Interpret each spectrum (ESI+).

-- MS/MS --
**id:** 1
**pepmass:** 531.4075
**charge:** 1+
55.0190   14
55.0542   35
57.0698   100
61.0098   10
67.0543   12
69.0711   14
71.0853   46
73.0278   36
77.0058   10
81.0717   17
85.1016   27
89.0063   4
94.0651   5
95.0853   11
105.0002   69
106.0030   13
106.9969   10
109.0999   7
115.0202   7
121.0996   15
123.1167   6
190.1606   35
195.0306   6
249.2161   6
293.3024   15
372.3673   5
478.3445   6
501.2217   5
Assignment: [M+H]+ of C30H58O5S; a weak lead is CCCCCCCCCCCCOC(=O)CCSCCC(=O)OCCCCCCC(O)CCCCC or something close to it. A better scan would help confirm this. (p = 0.65). Elutes at 615 s.
Possible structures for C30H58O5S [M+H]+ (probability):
Didodecyl 3,3'-sulphinylbispropionate, CCCCCCCCCCCCOC(=O)CC[S+]([O-])CCC(=O)OCCCCCCCCCCCC 30%
CCCCCCCCCCCCOC(=O)CCSCCC(=O)OCCCCCCC(O)CCCCC 19%
none of these 51%

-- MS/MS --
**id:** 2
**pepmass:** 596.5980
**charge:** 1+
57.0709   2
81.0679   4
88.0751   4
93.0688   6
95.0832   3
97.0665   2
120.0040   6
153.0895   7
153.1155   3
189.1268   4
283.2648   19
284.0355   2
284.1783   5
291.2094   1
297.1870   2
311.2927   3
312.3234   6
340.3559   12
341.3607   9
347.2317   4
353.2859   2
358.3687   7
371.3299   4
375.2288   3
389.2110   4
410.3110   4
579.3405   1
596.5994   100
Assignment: Tentative composition C38H78NO3+. Elutes at 618 s.

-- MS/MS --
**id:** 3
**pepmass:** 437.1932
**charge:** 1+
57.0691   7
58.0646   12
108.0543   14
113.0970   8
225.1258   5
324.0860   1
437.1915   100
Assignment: The ion is C24H30NaO6+. A better scan would help confirm this. (p = 0.90). Elutes at 620 s.

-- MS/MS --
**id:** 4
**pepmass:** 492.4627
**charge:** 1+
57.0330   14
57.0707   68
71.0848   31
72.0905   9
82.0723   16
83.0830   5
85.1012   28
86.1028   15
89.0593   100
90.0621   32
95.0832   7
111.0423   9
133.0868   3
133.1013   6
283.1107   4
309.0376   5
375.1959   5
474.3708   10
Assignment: Fragment formulas: 85.1012 C6H13+, 71.0848 C5H11+, 57.0707 C4H9+, 57.0330 C3H5O+. Likely formula C28H58O5 ([M+NH4]+, ion C28H62NO5+). (p = 0.85). Elutes at 613 s.
Possible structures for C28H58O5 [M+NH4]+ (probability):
2-[2-[2-(2-icosoxyethoxy)ethoxy]ethoxy]ethanol, CCCCCCCCCCCCCCCCCCCCOCCOCCOCCOCCO 44%
1-[2-[2-[2-(2-butoxyethoxy)ethoxy]ethoxy]ethoxy]hexadecane, CCCCCCCCCCCCCCCCOCCOCCOCCOCCOCCCC 10%
1-[2-[2-[2-(2-decoxyethoxy)ethoxy]ethoxy]ethoxy]decane, CCCCCCCCCCOCCOCCOCCOCCOCCCCCCCCCC 6%
1-[2-[2-[2-(2-octoxyethoxy)ethoxy]ethoxy]ethoxy]dodecane, CCCCCCCCCCCCOCCOCCOCCOCCOCCCCCCCC 3%
none of these 37%

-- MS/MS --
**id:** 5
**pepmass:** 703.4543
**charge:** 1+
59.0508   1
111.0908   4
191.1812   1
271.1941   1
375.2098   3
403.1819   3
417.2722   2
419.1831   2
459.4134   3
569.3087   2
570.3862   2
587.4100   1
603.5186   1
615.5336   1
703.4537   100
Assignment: Tentative composition C42H64NaO7+. A better scan would help confirm this. Elutes at 624 s.

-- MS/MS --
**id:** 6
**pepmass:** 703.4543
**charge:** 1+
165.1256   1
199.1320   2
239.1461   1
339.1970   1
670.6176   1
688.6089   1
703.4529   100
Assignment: Likely formula C42H64O7 ([M+Na]+, ion C42H64NaO7+). A better scan would help confirm this. (p = 0.74). Elutes at 624 s.
Possible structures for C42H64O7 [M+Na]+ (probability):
CCCCCCCCCCCCCCCCCC(=O)OCC(O)C1OC(c2ccc(C)c(C)c2)OC2COC(c3ccc(C)c(C)c3)OC21 35%
none of these 65%

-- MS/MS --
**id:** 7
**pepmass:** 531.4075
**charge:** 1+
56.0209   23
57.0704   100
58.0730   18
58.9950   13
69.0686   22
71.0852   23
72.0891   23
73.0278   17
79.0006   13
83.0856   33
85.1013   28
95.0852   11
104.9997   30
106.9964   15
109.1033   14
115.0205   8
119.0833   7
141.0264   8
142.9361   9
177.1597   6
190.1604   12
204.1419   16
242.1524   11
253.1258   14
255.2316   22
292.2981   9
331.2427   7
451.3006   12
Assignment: Tentative composition C30H59O5S+. (p = 0.60). Elutes at 615 s.
Possible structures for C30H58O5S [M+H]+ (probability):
Didodecyl 3,3'-sulphinylbispropionate, CCCCCCCCCCCCOC(=O)CC[S+]([O-])CCC(=O)OCCCCCCCCCCCC 38%
none of these 62%

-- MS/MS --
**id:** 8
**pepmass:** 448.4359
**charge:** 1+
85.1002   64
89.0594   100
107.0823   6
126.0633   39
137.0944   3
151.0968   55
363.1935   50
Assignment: Likely formula C26H54O4 ([M+NH4]+, ion C26H58NO4+). Likely class: Organooxygen compounds. (p = 0.83). Elutes at 622 s.
Possible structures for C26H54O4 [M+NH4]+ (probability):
2-[2-(2-icosoxyethoxy)ethoxy]ethanol, CCCCCCCCCCCCCCCCCCCCOCCOCCOCCO 30%
1-[2-[2-(2-decoxyethoxy)ethoxy]ethoxy]decane, CCCCCCCCCCOCCOCCOCCOCCCCCCCCCC 30%
CC(C)CCCC(C)CCCC(C)CCCC(C)CCOCCOCCOCCO 5%
CC(C)CCCC(C)CCOCCOCCOCCOCCC(C)CCCC(C)C 4%
none of these 31%

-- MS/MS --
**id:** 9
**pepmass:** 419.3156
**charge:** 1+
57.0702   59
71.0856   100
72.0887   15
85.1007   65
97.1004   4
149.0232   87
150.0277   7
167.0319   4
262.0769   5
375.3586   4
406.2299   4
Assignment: Tentative formulas, best first: C26H43O4+ (72% of fragment height). If C26H43O4+: main product ions: 149.0232 C8H5O3+, 71.0856 C5H11+. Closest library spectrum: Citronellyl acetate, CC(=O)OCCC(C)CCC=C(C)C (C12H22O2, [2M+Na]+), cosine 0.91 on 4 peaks; too weak to name it. Elutes at 617 s.

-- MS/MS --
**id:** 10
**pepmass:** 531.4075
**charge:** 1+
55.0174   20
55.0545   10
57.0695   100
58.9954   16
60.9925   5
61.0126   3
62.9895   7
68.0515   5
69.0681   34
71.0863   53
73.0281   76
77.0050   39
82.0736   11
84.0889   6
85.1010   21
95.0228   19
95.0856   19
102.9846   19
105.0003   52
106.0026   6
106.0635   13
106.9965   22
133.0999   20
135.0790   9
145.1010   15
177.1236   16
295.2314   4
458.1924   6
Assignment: Likely formula C30H58O5S ([M+H]+, ion C30H59O5S+). Likely class: Carboxylic acids and derivatives. (p = 0.73). Elutes at 615 s.
Possible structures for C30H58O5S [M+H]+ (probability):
Didodecyl 3,3'-sulphinylbispropionate, CCCCCCCCCCCCOC(=O)CC[S+]([O-])CCC(=O)OCCCCCCCCCCCC 17%
none of these 83%

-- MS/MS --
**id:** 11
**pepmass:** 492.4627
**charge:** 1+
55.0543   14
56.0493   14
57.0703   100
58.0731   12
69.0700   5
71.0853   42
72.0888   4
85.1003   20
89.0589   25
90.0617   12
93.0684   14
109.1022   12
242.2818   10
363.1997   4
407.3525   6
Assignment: Tentative composition C28H62NO5+. (p = 0.68). Elutes at 612 s.
Possible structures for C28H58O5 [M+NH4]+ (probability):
2-[2-[2-(2-icosoxyethoxy)ethoxy]ethoxy]ethanol, CCCCCCCCCCCCCCCCCCCCOCCOCCOCCOCCO 45%
none of these 55%

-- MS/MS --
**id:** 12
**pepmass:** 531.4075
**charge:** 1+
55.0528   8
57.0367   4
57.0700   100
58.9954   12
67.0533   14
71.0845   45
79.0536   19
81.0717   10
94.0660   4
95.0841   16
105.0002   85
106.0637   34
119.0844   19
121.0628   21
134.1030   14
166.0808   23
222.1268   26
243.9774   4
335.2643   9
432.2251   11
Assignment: Likely CCCCCCCCCCCCOC(=O)CCSCCC(=O)OCCCCCCC(O)CCCCC or a close isomer (C30H58O5S, [M+H]+). Likely class: Carboxylic acids and derivatives. A better scan would help confirm this. (p = 0.75). Elutes at 616 s.
Possible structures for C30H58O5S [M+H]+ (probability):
CCCCCCCCCCCCOC(=O)CCSCCC(=O)OCCCCCCC(O)CCCCC 22%
Didodecyl 3,3'-sulphinylbispropionate, CCCCCCCCCCCCOC(=O)CC[S+]([O-])CCC(=O)OCCCCCCCCCCCC 8%
CCCCCCCCCCCCOC(=O)CCSCCC(=O)OCCCCCCCCCCCCO (in silico) 3%
none of these 67%

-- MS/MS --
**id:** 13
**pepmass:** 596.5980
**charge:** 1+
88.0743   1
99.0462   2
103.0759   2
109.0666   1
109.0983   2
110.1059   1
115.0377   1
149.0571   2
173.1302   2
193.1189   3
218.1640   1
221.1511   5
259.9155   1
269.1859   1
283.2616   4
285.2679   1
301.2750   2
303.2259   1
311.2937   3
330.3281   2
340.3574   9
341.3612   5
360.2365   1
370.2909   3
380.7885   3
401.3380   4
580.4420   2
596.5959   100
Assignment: Assigned ions: 340.3574 C22H46NO+, 311.2937 C20H39O2+, 283.2616 C18H35O2+. The ion is C38H78NO3+. Elutes at 617 s.

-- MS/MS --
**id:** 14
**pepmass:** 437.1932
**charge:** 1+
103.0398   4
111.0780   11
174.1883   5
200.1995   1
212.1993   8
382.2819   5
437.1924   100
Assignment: Tentative composition C24H30NaO6+. A better scan would help confirm this. Elutes at 621 s.

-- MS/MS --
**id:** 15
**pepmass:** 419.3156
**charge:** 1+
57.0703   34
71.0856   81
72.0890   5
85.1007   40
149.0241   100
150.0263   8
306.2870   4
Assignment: Low-mass fragments fit 85.1007 C6H13+, 71.0856 C5H11+, 57.0703 C4H9+. Tentative formulas, best first: C26H43O4+ (63% of fragment height). If right, neutral C26H42O4, [M+H]+. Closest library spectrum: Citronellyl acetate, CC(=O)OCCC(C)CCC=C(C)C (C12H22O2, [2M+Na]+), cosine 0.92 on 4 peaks; too weak to name it. Elutes at 613 s.

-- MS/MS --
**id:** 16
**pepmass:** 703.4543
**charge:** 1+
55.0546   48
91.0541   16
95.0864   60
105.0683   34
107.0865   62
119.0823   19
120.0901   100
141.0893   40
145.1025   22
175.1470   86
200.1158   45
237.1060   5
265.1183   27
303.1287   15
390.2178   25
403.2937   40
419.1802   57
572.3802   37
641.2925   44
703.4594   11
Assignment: Likely formula C42H64O7 ([M+Na]+, ion C42H64NaO7+). A better scan would help confirm this. (p = 0.73). Elutes at 624 s.
Possible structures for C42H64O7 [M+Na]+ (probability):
CCCCCCCCCCCCCCCCCC(=O)OCC(O)C1OC(c2ccc(C)c(C)c2)OC2COC(c3ccc(C)c(C)c3)OC21 35%
none of these 65%

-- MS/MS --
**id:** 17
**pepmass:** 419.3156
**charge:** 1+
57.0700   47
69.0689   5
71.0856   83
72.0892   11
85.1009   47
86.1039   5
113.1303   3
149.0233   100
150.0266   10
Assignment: Low-mass fragments fit 85.1009 C6H13+, 71.0856 C5H11+, 57.0700 C4H9+. Tentative formulas, best first: C26H43O4+ (67% of fragment height). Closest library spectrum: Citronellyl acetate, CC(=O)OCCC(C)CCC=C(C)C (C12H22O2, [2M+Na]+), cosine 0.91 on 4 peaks; too weak to name it. Elutes at 612 s.

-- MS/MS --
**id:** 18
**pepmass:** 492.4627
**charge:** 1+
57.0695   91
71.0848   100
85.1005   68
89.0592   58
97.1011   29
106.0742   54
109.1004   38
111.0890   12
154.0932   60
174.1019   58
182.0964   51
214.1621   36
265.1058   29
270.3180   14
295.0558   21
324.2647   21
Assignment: Assigned ions: 71.0848 C5H11+, 57.0695 C4H9+. Tentative composition C28H62NO5+. (p = 0.53). Elutes at 613 s.
Possible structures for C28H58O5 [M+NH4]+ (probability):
2-[2-[2-(2-icosoxyethoxy)ethoxy]ethoxy]ethanol, CCCCCCCCCCCCCCCCCCCCOCCOCCOCCOCCO 26%
none of these 74%

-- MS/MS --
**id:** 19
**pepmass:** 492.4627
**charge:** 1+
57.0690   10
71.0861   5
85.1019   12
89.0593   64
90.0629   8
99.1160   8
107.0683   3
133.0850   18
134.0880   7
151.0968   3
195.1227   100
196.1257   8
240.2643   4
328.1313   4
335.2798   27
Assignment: Tentative composition C28H62NO5+. Likely class: Organooxygen compounds. (p = 0.68). Elutes at 611 s.
Possible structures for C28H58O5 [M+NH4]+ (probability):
1-[2-[2-[2-(2-decoxyethoxy)ethoxy]ethoxy]ethoxy]decane, CCCCCCCCCCOCCOCCOCCOCCOCCCCCCCCCC 27%
none of these 73%

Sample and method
Species: Tunicata
Mass spectrometer: 6545 Q-TOF LC/MS
Preparation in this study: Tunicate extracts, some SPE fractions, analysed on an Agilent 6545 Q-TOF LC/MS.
Method: Agilent 6545 Q-TOF LC/MS
Material: tunicate
Study: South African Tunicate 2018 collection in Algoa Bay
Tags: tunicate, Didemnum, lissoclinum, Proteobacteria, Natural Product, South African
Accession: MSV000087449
